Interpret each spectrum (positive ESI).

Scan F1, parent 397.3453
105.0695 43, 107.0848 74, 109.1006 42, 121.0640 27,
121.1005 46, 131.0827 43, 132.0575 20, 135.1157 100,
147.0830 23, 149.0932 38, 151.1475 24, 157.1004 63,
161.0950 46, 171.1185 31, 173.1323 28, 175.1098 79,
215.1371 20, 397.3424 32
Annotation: By mass alone: 173.1323 C13H17+, 157.1004 C12H13+, 151.1475 C11H19+, 135.1157 C10H15+, 109.1006 C8H13+, 107.0848 C8H11+, 105.0695 C8H9+. Formula: undetermined. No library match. Retention time: 18.3 min.

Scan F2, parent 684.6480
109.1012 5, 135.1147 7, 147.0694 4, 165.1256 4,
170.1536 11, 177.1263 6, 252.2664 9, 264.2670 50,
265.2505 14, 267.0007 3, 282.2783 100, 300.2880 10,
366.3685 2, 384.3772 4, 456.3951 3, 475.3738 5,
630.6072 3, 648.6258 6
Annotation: Ion formula probably C42H86NO5+. Confidence 0.64. Retention time: 18.0 min.
Annotated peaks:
  m/z 648.6258 C42H82NO3+ (loss of 2 H2O)
  m/z 300.2880 C18H38NO2+
  m/z 282.2783 C18H36NO+
  m/z 265.2505 C18H33O+
  m/z 264.2670 C18H34N+
  m/z 252.2664 C17H34N+
  m/z 177.1263 C12H17O+
  m/z 170.1536 C10H20NO+
  m/z 109.1012 C8H13+

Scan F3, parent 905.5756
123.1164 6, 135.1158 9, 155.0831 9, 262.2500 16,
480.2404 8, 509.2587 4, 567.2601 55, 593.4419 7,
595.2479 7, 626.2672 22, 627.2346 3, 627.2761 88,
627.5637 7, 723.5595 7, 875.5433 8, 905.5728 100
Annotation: By mass alone: 135.1158 C10H15+, 123.1164 C9H15+. Formula: undetermined. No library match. Retention time: 18.2 min.

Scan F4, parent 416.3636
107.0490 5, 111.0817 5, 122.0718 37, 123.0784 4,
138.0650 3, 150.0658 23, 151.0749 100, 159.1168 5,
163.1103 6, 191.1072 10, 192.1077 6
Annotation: By mass alone: 159.1168 C12H15+, 107.0490 C7H7O+. Formula: undetermined. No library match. Retention time: 18.2 min.

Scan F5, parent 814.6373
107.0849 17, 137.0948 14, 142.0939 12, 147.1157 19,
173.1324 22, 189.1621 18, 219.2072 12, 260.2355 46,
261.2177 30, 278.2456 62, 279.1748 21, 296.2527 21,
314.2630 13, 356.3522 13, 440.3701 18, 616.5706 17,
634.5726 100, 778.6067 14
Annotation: C46H88NO10+; most likely C46H87NO10 as [M+H]+. No structure assigned. Likely class: Sphingolipids. Confidence 0.85. Retention time: 18.1 min.
Annotated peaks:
  m/z 634.5726 C40H76NO4+
  m/z 440.3701 C26H50NO4+
  m/z 356.3522 C22H46NO2+
  m/z 279.1748 C20H23O+
  m/z 278.2456 C18H32NO+
  m/z 260.2355 C18H30N+
  m/z 189.1621 C14H21+
  m/z 173.1324 C13H17+
  m/z 147.1157 C11H15+
  m/z 137.0948 C9H13O+
  m/z 107.0849 C8H11+

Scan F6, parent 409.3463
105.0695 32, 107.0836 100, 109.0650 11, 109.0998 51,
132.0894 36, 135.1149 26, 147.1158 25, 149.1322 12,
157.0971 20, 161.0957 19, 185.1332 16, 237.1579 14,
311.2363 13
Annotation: Ion formula probably C29H45O+. A better scan would help confirm this. Some main peaks are unassigned, so the spectrum may be mixed. Retention time: 18.4 min.

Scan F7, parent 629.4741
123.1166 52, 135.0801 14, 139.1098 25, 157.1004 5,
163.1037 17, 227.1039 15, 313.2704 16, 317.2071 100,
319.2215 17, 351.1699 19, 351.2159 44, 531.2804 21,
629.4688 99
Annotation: Ion formula probably C37H66NaO6+. Retention time: 18.1 min.
Annotated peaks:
  m/z 629.4688 precursor
  m/z 351.2159 C20H31O5+
  m/z 319.2215 C18H32NaO3+
  m/z 317.2071 C18H30NaO3+
  m/z 227.1039 C13H16NaO2+
  m/z 157.1004 C12H13+
  m/z 139.1098 C7H16NaO+
  m/z 135.0801 C9H11O+
  m/z 123.1166 C9H15+

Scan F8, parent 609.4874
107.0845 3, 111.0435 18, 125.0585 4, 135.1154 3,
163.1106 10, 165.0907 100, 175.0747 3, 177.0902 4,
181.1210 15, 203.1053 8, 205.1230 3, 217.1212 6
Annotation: Ion formula C40H65O4+; adduct and structure open. A better scan would help confirm this. Confidence 0.90. Retention time: 18.3 min.
Annotated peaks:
  m/z 217.1212 C14H17O2+
  m/z 203.1053 C13H15O2+
  m/z 181.1210 C11H17O2+
  m/z 165.0907 C10H13O2+
  m/z 163.1106 C11H15O+
  m/z 125.0585 C7H9O2+
  m/z 111.0435 C6H7O2+

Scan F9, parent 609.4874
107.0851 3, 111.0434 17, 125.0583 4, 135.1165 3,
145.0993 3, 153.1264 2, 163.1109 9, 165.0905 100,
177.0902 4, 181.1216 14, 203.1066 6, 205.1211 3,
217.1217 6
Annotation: Ion formula C40H65O4+; adduct and structure open. A better scan would help confirm this. Confidence 0.90. Retention time: 18.3 min.
Annotated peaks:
  m/z 217.1217 C14H17O2+
  m/z 203.1066 C13H15O2+
  m/z 181.1216 C11H17O2+
  m/z 177.0902 C11H13O2+
  m/z 165.0905 C10H13O2+
  m/z 163.1109 C11H15O+
  m/z 111.0434 C6H7O2+

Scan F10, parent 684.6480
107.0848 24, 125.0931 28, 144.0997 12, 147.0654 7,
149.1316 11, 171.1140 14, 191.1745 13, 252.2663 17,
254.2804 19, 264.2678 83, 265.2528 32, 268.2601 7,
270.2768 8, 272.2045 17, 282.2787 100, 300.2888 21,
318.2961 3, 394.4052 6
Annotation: Likely the lipid Cer 42:0;O4 (C42H85NO5, [M+H]+). Confidence 0.72. Retention time: 18.0 min.
Annotated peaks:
  m/z 394.4052 C26H52NO+
  m/z 300.2888 C18H38NO2+
  m/z 282.2787 C18H36NO+
  m/z 270.2768 C17H36NO+
  m/z 265.2528 C18H33O+
  m/z 264.2678 C18H34N+
  m/z 252.2663 C17H34N+
  m/z 149.1316 C11H17+
  m/z 147.0654 C6H11O4+
  m/z 107.0848 C8H11+

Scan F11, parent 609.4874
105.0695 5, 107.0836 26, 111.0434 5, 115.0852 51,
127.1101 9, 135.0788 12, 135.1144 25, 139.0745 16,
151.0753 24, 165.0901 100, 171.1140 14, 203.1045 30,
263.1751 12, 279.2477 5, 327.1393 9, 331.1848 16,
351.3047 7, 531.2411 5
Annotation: Ion formula probably C40H65O4+. A better scan would help confirm this. Some main peaks are unassigned, so the spectrum may be mixed. Retention time: 18.4 min.

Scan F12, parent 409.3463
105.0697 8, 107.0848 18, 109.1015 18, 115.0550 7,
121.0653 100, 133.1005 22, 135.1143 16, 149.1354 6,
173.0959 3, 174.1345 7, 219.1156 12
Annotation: Ion formula probably C29H45O+. Confidence 0.73. Retention time: 18.0 min.
Annotated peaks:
  m/z 121.0653 C8H9O+
  m/z 109.1015 C8H13+
  m/z 107.0848 C8H11+
  m/z 105.0697 C8H9+
Chance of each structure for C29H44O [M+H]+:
  CC(C)=CCC(C)=CCCC(C)=CCCC(C)=CCCC(C)=CCCc1ccoc1 (14%)
  CC=C(CCC(C)C1CCC2C3CCC4=CC(=O)C=CC4(C)C3CCC12C)C(C)C (5%)
  CCC=CCOCc1ccc(C2CCC(C3CCC(C=CCCC)CC3)CC2)cc1 (4%)
  CCC(C=CC(C)C1CCC2C3CCC4=CC(=O)C=CC4(C)C3CCC12C)C(C)C (3%)
  other (74%)

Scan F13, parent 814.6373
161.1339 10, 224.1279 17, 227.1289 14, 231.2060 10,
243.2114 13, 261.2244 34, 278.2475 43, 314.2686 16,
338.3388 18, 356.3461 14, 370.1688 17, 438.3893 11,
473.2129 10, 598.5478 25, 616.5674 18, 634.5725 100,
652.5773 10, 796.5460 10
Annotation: C46H88NO10+; most likely C46H87NO10 as [M+H]+. No structure assigned. Likely class: Sphingolipids. Confidence 0.75. Retention time: 18.1 min.
Annotated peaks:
  m/z 634.5725 C40H76NO4+
  m/z 616.5674 C40H74NO3+
  m/z 370.1688 C14H28NO10+
  m/z 338.3388 C22H44NO+
  m/z 314.2686 C18H36NO3+
  m/z 278.2475 C18H32NO+
  m/z 227.1289 C15H17NO+•
  m/z 224.1279 C12H18NO3+

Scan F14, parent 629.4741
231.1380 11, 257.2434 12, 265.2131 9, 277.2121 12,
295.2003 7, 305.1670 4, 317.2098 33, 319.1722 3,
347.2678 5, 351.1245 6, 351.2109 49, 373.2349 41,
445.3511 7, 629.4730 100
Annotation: Ion formula probably C37H66NaO6+. Retention time: 18.0 min.
Annotated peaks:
  m/z 629.4730 precursor
  m/z 445.3511 C25H49O6+
  m/z 373.2349 C21H34NaO4+
  m/z 351.2109 C18H32NaO5+
  m/z 317.2098 C20H29O3+
  m/z 277.2121 C16H30NaO2+
  m/z 265.2131 C15H30NaO2+
  m/z 231.1380 C15H19O2+

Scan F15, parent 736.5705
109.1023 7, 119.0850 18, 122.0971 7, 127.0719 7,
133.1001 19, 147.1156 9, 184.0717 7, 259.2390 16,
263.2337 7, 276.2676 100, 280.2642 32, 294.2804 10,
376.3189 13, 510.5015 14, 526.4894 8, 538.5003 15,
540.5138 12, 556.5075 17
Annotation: C43H78NO8+; most likely C43H77NO8 as [M+H]+. No structure assigned. Likely class: Sphingolipids. Confidence 0.86. Retention time: 18.2 min.
Annotated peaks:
  m/z 556.5075 C37H66NO2+
  m/z 540.5138 C37H66NO+
  m/z 510.5015 C36H64N+
  m/z 376.3189 C24H42NO2+
  m/z 276.2676 C19H34N+
  m/z 147.1156 C11H15+
  m/z 119.0850 C9H11+

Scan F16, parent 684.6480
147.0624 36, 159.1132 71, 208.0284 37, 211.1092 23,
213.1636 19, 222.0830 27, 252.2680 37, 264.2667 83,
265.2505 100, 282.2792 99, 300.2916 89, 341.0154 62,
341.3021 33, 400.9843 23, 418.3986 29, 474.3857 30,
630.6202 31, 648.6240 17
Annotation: Likely the lipid Cer 42:0;O4 (C42H85NO5, [M+H]+). Retention time: 18.1 min.

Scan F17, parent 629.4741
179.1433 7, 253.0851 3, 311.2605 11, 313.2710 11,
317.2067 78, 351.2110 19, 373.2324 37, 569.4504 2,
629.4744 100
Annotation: Ion formula probably C37H66NaO6+. Retention time: 18.0 min.
Annotated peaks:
  m/z 629.4744 precursor
  m/z 373.2324 C21H34NaO4+
  m/z 351.2110 C18H32NaO5+
  m/z 317.2067 C18H30NaO3+
  m/z 313.2710 C19H37O3+
  m/z 179.1433 C12H19O+

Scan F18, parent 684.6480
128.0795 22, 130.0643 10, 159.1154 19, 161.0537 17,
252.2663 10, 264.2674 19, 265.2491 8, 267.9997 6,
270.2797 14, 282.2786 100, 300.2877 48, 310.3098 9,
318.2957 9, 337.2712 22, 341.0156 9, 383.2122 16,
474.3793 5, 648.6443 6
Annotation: A weak lead: Cer 42:0;O4, C42H85NO5, [M+H]+. Confidence 0.56. Retention time: 18.1 min.
Annotated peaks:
  m/z 337.2712 C21H37O3+
  m/z 310.3098 C20H40NO+
  m/z 300.2877 C18H38NO2+
  m/z 282.2786 C18H36NO+
  m/z 270.2797 C17H36NO+
  m/z 264.2674 C18H34N+
  m/z 252.2663 C17H34N+
  m/z 159.1154 C12H15+
  m/z 130.0643 C9H8N+

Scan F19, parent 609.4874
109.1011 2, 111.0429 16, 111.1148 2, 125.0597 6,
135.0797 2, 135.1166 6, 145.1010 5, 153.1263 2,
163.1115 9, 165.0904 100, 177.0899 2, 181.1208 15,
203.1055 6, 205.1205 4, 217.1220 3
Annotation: Ion formula probably C40H65O4+. A better scan would help confirm this. Confidence 0.90. Retention time: 18.3 min.
Annotated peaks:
  m/z 203.1055 C13H15O2+
  m/z 181.1208 C11H17O2+
  m/z 165.0904 C10H13O2+
  m/z 163.1115 C11H15O+
  m/z 145.1010 C11H13+
  m/z 135.1166 C10H15+
  m/z 125.0597 C7H9O2+
  m/z 111.0429 C6H7O2+

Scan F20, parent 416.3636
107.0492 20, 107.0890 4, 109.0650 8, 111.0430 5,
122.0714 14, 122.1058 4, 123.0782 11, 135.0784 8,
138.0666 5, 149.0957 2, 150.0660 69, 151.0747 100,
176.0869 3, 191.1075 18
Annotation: By mass alone: 109.0650 C7H9O+, 107.0492 C7H7O+. Formula: undetermined. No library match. Retention time: 18.2 min.

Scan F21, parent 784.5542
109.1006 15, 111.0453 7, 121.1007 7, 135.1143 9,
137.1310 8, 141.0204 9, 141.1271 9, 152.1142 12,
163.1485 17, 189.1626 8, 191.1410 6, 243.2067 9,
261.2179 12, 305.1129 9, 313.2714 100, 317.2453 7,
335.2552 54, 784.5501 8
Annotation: By mass alone: 163.1485 C12H19+, 141.1271 C9H17O+, 109.1006 C8H13+. Formula: undetermined. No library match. Retention time: 18.1 min.

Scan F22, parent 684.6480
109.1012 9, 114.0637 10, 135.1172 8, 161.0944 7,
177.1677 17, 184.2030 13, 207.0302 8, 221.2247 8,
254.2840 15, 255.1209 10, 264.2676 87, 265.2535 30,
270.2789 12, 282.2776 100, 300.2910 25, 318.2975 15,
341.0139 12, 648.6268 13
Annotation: A weak lead: Cer 42:0;O4, C42H85NO5, [M+H]+. Confidence 0.52. Retention time: 18.0 min.
Annotated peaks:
  m/z 648.6268 C42H82NO3+ (loss of 2 H2O)
  m/z 318.2975 C18H40NO3+
  m/z 282.2776 C18H36NO+
  m/z 270.2789 C17H36NO+
  m/z 264.2676 C18H34N+
  m/z 254.2840 C17H36N+
  m/z 221.2247 C16H29+
  m/z 135.1172 C10H15+
  m/z 109.1012 C8H13+

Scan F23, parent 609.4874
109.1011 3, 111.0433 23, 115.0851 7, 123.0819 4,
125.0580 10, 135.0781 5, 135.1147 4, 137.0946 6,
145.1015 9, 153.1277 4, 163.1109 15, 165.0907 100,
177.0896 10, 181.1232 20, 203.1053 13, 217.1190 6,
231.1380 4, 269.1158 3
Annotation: Ion formula probably C40H65O4+. Confidence 0.81. Retention time: 18.4 min.
Annotated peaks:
  m/z 203.1053 C13H15O2+
  m/z 177.0896 C11H13O2+
  m/z 165.0907 C10H13O2+
  m/z 163.1109 C11H15O+
  m/z 153.1277 C10H17O+
  m/z 145.1015 C11H13+
  m/z 111.0433 C6H7O2+

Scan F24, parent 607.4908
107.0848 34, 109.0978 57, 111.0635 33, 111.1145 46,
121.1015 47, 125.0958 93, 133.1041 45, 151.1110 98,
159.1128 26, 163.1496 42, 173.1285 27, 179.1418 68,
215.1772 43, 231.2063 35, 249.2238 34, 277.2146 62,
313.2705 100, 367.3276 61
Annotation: Ion formula probably C37H67O6+. This ion alone may not settle the call. Some main peaks are unassigned, so the spectrum may be mixed. Retention time: 18.1 min.

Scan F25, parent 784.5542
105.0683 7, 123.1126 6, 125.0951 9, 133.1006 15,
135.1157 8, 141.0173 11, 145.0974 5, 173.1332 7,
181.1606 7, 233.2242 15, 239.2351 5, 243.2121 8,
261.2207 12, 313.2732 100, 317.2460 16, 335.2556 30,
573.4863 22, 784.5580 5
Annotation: By mass alone: 135.1157 C10H15+. Formula: undetermined. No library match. Retention time: 18.1 min.

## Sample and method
Organism or sample type: Oldenlandia diffusa
Instrument: 6545 Q-TOF LC/MS
Preparation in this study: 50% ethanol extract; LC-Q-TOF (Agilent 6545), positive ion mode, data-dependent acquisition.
Extract: 50% ethanol
Material: herbal medicine (traditional Chinese medicine) extract
Data set: TCM BHSSC 50% EtOH extract Positive ion data
Repository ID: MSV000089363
